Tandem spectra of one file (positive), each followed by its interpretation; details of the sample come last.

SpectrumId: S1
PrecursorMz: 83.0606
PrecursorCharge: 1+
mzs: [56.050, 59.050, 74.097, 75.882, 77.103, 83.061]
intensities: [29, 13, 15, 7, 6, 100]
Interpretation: Composition C4H7N2+; not identified further. May be an in-source fragment. Retention 313 s.

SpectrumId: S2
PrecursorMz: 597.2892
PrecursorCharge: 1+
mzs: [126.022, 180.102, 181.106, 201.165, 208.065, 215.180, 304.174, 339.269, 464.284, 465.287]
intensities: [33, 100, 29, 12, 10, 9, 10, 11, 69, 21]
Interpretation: Likely Taurochenodeoxycholic acid 3-sulfate, CC(CCC(=O)NCCS(=O)(=O)O)C1CCC2C3C(O)CC4CC(OS(=O)(=O)O)CCC4(C)C3CCC12C or a close isomer (C26H45NO9S2, [M+NH4]+). Likely class: Steroids and steroid derivatives. Retention 274 s.
Ranked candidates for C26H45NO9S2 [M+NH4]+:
  Taurochenodeoxycholic acid 3-sulfate, CC(CCC(=O)NCCS(=O)(=O)O)C1CCC2C3C(O)CC4CC(OS(=O)(=O)O)CCC4(C)C3CCC12C: 0.44
  Taurochenodeoxycholic acid 7-sulfate, CC(CCC(=O)NCCS(=O)(=O)O)C1CCC2C3C(OS(=O)(=O)O)CC4CC(O)CCC4(C)C3CCC12C: 0.08
  taurodeoxycholic acid 3-sulfate, CC(CCC(=O)NCCS(=O)(=O)O)C1CCC2C3CCC4CC(OS(=O)(=O)O)CCC4(C)C3CC(O)C12C: 0.07
  something else: 0.41
Peak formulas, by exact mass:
  m/z 126.022 C2H8NO3S+
  m/z 180.102 C10H14NO2+
  m/z 201.165 C15H21+
  m/z 208.065 C7H14NO4S+
  m/z 215.180 C16H23+
  m/z 304.174 C18H26NOS+
  m/z 339.269 C24H35O+

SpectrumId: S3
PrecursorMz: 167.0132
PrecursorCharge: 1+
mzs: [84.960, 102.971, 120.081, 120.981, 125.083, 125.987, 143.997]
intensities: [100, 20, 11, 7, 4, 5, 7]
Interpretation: Likely calcium adduct ion: CaC5H7N2O2+. Retention 278 s.

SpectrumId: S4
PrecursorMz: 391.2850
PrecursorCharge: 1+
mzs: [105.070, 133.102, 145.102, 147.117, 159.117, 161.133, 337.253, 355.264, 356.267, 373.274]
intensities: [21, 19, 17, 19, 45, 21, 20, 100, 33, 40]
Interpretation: Likely cholic acid, CC(CCC(=O)O)C1CCC2C3C(O)CC4CC(O)CCC4(C)C3CC(O)C12C or a close isomer (C24H40O5, [M+H-H2O]+). Retention 261 s.
Ranked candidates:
  cholic acid, CC(CCC(=O)O)C1CCC2C3C(O)CC4CC(O)CCC4(C)C3CC(O)C12C as [M+H-H2O]+: 0.35
  CC(CCC(=O)O)C1CCC2C3CCC4CC(O)CCC4(C)C34OC4CC12C as [M+H]+: 0.04
  3beta-Hydroxy-11-oxo-5beta-cholan-24-oic Acid, CC(CCC(=O)O)C1CCC2C3CCC4CC(O)CCC4(C)C3C(=O)CC12C as [M+H]+: 0.04
  CC(CCC(=O)O)C1CCC2C3C(O)CC4CC(O)CCC4(C)C3C(O)CC12C as [M+H-H2O]+: 0.04
  3alpha,12alpha,15alpha-Trihydroxy-5beta-cholan-24-oic Acid, CC(CCC(=O)O)C1CC(O)C2C3CCC4CC(O)CCC4(C)C3CC(O)C12C as [M+H-H2O]+: 0.04
  something else: 0.49
Peak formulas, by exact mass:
  m/z 105.070 C8H9+
  m/z 133.102 C10H13+
  m/z 145.102 C11H13+
  m/z 147.117 C11H15+
  m/z 159.117 C12H15+
  m/z 161.133 C12H17+
  m/z 337.253 C24H33O+ (3 H2O lost)
  m/z 355.264 C24H35O2+ (2 H2O lost)
  m/z 373.274 C24H37O3+ (H2O lost)

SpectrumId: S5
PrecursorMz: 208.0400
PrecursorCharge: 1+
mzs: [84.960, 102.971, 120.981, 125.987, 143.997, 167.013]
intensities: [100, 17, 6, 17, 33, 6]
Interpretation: Likely calcium adduct ion: CaC7H10N3O2+. Retention 259 s.

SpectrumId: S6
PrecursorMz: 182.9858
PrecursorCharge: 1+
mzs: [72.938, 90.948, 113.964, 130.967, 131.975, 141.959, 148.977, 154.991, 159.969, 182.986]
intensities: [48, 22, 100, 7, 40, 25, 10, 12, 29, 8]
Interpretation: Likely inorganic or metal-containing ion. Retention 288 s.

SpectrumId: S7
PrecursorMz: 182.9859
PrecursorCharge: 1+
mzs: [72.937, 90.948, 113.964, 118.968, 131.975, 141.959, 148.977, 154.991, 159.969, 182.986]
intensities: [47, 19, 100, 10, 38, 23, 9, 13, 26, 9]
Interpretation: Likely inorganic or metal-containing ion. Retention 316 s.

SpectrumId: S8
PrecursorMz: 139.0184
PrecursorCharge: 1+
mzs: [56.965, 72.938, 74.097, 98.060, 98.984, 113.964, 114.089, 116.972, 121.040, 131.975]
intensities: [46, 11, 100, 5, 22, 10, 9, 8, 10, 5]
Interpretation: Likely inorganic or metal-containing ion. This scan alone may not settle the call. Retention 276 s.

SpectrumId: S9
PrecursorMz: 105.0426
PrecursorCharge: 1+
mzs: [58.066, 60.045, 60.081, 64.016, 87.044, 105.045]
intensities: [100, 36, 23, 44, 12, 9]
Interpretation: Composition C4H6N2Na+; not identified further. This ion alone may not settle the call. Retention 289 s.

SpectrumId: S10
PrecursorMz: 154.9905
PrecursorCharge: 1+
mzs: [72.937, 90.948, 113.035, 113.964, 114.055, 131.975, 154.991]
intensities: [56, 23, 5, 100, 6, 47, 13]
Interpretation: Likely inorganic or metal-containing ion. Retention 274 s.

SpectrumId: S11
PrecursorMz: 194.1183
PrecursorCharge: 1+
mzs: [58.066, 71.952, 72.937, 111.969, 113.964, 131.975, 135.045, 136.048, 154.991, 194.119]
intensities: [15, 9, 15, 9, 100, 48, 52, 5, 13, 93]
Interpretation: Ion formula probably C11H16NO2+. This scan alone may not settle the call. Much of the strong signal is not assigned to this ion. Retention 259 s.

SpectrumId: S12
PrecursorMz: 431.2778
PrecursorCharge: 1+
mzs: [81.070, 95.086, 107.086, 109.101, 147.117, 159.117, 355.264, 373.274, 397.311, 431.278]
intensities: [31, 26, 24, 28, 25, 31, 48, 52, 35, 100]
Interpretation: Likely cholic acid, CC(CCC(=O)O)C1CCC2C3C(O)CC4CC(O)CCC4(C)C3CC(O)C12C or a close isomer (C24H40O5, [M+Na]+). Retention 279 s.
Ranked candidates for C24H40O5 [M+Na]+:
  3alpha,11beta,12beta-Trihydroxy-5beta-cholan-24-oic Acid, CC(CCC(=O)O)C1CCC2C3CCC4CC(O)CCC4(C)C3C(O)C(O)C12C: 0.10
  CC(CCC(=O)O)C1CCC2C3C(O)CC4CC(O)CCC4(C)C3C(O)CC12C: 0.06
  Muricholic acid, CC(CCC(=O)O)C1CCC2C3C(O)C(O)C4CC(O)CCC4(C)C3CCC12C: 0.05
  1,3,12-Trihydroxycholan-24-oic acid, CC(CCC(=O)O)C1CCC2C3CCC4CC(O)CC(O)C4(C)C3CC(O)C12C: 0.04
  cholic acid, CC(CCC(=O)O)C1CCC2C3C(O)CC4CC(O)CCC4(C)C3CC(O)C12C: 0.04
  something else: 0.71
Peak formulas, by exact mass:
  m/z 81.070 C6H9+
  m/z 95.086 C7H11+
  m/z 107.086 C8H11+
  m/z 109.101 C8H13+
  m/z 147.117 C11H15+
  m/z 159.117 C12H15+
  m/z 355.264 C24H35O2+ (H5NaO3 lost)
  m/z 373.274 C24H37O3+ (H3NaO2 lost)
  m/z 431.278 precursor

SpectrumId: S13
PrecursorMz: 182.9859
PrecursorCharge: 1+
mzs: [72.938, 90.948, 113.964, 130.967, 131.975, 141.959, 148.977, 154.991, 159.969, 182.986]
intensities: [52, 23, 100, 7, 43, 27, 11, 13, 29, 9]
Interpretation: Likely inorganic or metal-containing ion. Retention 267 s.

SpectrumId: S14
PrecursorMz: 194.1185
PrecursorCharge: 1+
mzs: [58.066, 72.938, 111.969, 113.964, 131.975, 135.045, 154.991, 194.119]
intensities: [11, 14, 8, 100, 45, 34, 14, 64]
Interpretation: Ion formula probably C11H16NO2+. This scan alone may not settle the call. Much of the strong signal is not assigned to this ion. Retention 288 s.

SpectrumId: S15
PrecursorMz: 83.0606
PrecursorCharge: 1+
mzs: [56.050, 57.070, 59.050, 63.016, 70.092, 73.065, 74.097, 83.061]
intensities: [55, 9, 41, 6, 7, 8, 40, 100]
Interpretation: [M+H]+ of C4H6N2; best candidate, uncertain: Fomepizole, Cc1cn[nH]c1. Retention 270 s.

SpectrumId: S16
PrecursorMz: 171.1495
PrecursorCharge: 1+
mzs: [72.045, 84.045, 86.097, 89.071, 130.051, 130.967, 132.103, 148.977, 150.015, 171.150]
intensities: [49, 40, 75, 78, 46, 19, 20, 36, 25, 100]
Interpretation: Ion C9H19N2O+, likely [M+H]+ of C9H18N2O; structure open. This scan alone may not settle the call. Retention 268 s.
Peak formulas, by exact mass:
  m/z 72.045 C3H6NO+ (C6H13N lost)
  m/z 84.045 C4H6NO+ (C5H13N lost)
  m/z 86.097 C5H12N+ (C4H7NO lost)
  m/z 89.071 C3H9N2O+ (C6H10 lost)
  m/z 171.150 precursor

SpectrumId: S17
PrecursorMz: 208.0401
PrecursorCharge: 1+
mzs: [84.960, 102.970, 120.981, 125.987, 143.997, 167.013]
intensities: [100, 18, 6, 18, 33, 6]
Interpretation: Likely calcium adduct ion: CaC7H10N3O2+. Retention 285 s.

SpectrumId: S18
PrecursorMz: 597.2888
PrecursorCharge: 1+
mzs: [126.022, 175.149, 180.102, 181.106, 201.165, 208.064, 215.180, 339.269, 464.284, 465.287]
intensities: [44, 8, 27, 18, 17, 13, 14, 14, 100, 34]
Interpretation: Likely Taurochenodeoxycholic acid 3-sulfate, CC(CCC(=O)NCCS(=O)(=O)O)C1CCC2C3C(O)CC4CC(OS(=O)(=O)O)CCC4(C)C3CCC12C or a close isomer (C26H45NO9S2, [M+NH4]+). Retention 263 s.
Ranked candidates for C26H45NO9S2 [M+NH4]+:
  Taurochenodeoxycholic acid 3-sulfate, CC(CCC(=O)NCCS(=O)(=O)O)C1CCC2C3C(O)CC4CC(OS(=O)(=O)O)CCC4(C)C3CCC12C: 0.38
  Taurochenodeoxycholic acid 7-sulfate, CC(CCC(=O)NCCS(=O)(=O)O)C1CCC2C3C(OS(=O)(=O)O)CC4CC(O)CCC4(C)C3CCC12C: 0.12
  taurodeoxycholic acid 3-sulfate, CC(CCC(=O)NCCS(=O)(=O)O)C1CCC2C3CCC4CC(OS(=O)(=O)O)CCC4(C)C3CC(O)C12C: 0.09
  something else: 0.41
Peak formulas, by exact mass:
  m/z 126.022 C2H8NO3S+
  m/z 175.149 C13H19+
  m/z 180.102 C10H14NO2+
  m/z 181.106 C11H17S+
  m/z 201.165 C15H21+
  m/z 208.064 C7H14NO4S+
  m/z 215.180 C16H23+
  m/z 339.269 C24H35O+

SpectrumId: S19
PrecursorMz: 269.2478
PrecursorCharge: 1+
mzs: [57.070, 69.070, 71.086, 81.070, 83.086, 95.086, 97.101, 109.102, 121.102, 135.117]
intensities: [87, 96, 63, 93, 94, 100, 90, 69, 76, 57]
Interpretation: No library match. Formula: undetermined. Small ions: 109.102 C8H13+, 97.101 C7H13+, 95.086 C7H11+, 83.086 C6H11+, 81.070 C6H9+, 71.086 C5H11+, 69.070 C5H9+, 57.070 C4H9+. Retention 318 s.

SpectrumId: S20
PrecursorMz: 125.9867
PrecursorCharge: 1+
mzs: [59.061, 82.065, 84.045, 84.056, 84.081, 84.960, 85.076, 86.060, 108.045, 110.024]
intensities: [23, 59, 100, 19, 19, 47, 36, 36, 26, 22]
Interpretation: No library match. Formula: undetermined. Retention 275 s.

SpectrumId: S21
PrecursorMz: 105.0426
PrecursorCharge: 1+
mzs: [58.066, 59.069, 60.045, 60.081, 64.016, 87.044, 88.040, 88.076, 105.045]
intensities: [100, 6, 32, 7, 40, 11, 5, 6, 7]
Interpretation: Composition C4H6N2Na+; not identified further. This ion alone may not settle the call. Much of the strong signal is not assigned to this ion. Retention 275 s.

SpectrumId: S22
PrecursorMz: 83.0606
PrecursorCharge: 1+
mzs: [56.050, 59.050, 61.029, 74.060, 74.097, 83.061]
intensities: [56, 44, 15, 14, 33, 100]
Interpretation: [M+H]+ of C4H6N2; best candidate, uncertain: Fomepizole, Cc1cn[nH]c1. Retention 291 s.

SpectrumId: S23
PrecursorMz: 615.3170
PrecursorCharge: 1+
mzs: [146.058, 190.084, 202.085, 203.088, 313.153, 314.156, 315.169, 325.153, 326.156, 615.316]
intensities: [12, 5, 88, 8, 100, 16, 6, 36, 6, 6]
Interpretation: [M+Na]+ of C33H44N4O6, probably Urobilinogen, CCC1=C(C)C(Cc2[nH]c(Cc3[nH]c(CC4NC(=O)C(C)=C4CC)c(C)c3CCC(=O)O)c(CCC(=O)O)c2C)NC1=O. Retention 275 s.
Ranked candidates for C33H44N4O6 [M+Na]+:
  Urobilinogen, CCC1=C(C)C(Cc2[nH]c(Cc3[nH]c(CC4NC(=O)C(C)=C4CC)c(C)c3CCC(=O)O)c(CCC(=O)O)c2C)NC1=O: 0.73
  CCC1=C(C)C(Cc2[nH]c(Cc3[nH]c(CC4NC(=O)C(CC)=C4C)c(C)c3CCC(=O)O)c(CCC(=O)O)c2C)NC1=O: 0.08
  something else: 0.19
Peak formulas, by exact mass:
  m/z 146.058 C7H9NNaO+
  m/z 190.084 C9H13NNaO2+
  m/z 202.085 C10H13NNaO2+
  m/z 315.169 C16H24N2NaO3+
  m/z 615.316 precursor

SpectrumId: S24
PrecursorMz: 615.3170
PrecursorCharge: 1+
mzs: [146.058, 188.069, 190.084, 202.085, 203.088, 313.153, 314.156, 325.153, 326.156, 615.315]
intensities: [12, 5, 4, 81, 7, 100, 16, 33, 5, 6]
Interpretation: [M+Na]+ of C33H44N4O6, probably Urobilinogen, CCC1=C(C)C(Cc2[nH]c(Cc3[nH]c(CC4NC(=O)C(C)=C4CC)c(C)c3CCC(=O)O)c(CCC(=O)O)c2C)NC1=O. Retention 286 s.
Ranked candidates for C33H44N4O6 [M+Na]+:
  Urobilinogen, CCC1=C(C)C(Cc2[nH]c(Cc3[nH]c(CC4NC(=O)C(C)=C4CC)c(C)c3CCC(=O)O)c(CCC(=O)O)c2C)NC1=O: 0.73
  CCC1=C(C)C(Cc2[nH]c(Cc3[nH]c(CC4NC(=O)C(CC)=C4C)c(C)c3CCC(=O)O)c(CCC(=O)O)c2C)NC1=O: 0.08
  something else: 0.19
Peak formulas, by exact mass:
  m/z 146.058 C7H9NNaO+
  m/z 188.069 C9H11NNaO2+
  m/z 190.084 C9H13NNaO2+
  m/z 202.085 C10H13NNaO2+
  m/z 615.315 precursor

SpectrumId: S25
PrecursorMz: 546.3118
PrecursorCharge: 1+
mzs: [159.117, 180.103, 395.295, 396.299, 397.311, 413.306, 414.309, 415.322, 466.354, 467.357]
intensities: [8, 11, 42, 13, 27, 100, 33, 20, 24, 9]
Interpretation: Ion formula probably C27H48NO8S+. This scan alone may not settle the call. Retention 256 s.

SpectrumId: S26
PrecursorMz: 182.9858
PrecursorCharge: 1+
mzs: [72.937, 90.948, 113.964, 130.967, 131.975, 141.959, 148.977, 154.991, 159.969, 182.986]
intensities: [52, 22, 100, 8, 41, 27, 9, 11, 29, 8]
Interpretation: Likely inorganic or metal-containing ion. Retention 278 s.

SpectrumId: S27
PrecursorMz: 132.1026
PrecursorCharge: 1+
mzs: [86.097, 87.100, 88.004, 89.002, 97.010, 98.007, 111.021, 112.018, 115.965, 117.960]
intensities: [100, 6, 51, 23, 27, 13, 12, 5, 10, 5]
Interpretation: Ion C6H14NO2+, likely [M+H]+ of C6H13NO2; structure open. Much of the strong signal is not assigned to this ion. Retention 309 s.

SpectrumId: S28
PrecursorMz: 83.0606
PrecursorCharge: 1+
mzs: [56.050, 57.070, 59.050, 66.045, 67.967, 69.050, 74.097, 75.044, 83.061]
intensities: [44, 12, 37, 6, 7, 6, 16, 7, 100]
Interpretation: [M+H]+ of C4H6N2; best candidate, uncertain: Fomepizole, Cc1cn[nH]c1. Retention 259 s.

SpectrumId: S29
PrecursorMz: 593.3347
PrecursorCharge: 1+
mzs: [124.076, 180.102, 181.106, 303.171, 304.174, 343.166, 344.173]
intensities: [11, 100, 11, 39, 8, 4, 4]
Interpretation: [M+H]+ of C33H44N4O6; best candidate, uncertain: Urobilinogen, CCC1=C(C)C(Cc2[nH]c(Cc3[nH]c(CC4NC(=O)C(C)=C4CC)c(C)c3CCC(=O)O)c(CCC(=O)O)c2C)NC1=O. Likely class: Tetrapyrroles and derivatives. Retention 261 s.
Ranked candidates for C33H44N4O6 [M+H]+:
  Urobilinogen, CCC1=C(C)C(Cc2[nH]c(Cc3[nH]c(CC4NC(=O)C(C)=C4CC)c(C)c3CCC(=O)O)c(CCC(=O)O)c2C)NC1=O: 0.65
  CCC1=C(C)C(Cc2[nH]c(Cc3[nH]c(CC4NC(=O)C(CC)=C4C)c(C)c3CCC(=O)O)c(CCC(=O)O)c2C)NC1=O: 0.06
  something else: 0.29
Peak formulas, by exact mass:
  m/z 124.076 C7H10NO+
  m/z 180.102 C10H14NO2+
  m/z 303.171 C17H23N2O3+
  m/z 343.166 C19H23N2O4+

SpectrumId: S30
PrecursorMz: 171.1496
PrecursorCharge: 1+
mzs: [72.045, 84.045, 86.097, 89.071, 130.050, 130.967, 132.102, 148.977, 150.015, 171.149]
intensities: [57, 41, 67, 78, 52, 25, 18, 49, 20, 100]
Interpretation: Ion C9H19N2O+, likely [M+H]+ of C9H18N2O; structure open. This scan alone may not settle the call. Retention 280 s.
Peak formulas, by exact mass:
  m/z 72.045 C3H6NO+ (C6H13N lost)
  m/z 84.045 C4H6NO+ (C5H13N lost)
  m/z 86.097 C5H12N+ (C4H7NO lost)
  m/z 89.071 C3H9N2O+ (C6H10 lost)
  m/z 171.149 precursor

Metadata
Source: Mus musculus
Mass spectrometer: Q-Exactive
Preparation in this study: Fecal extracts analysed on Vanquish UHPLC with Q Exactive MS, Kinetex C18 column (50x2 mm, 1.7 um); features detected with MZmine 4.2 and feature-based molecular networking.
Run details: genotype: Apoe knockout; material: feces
Study: ApoEKO IHC mousegut
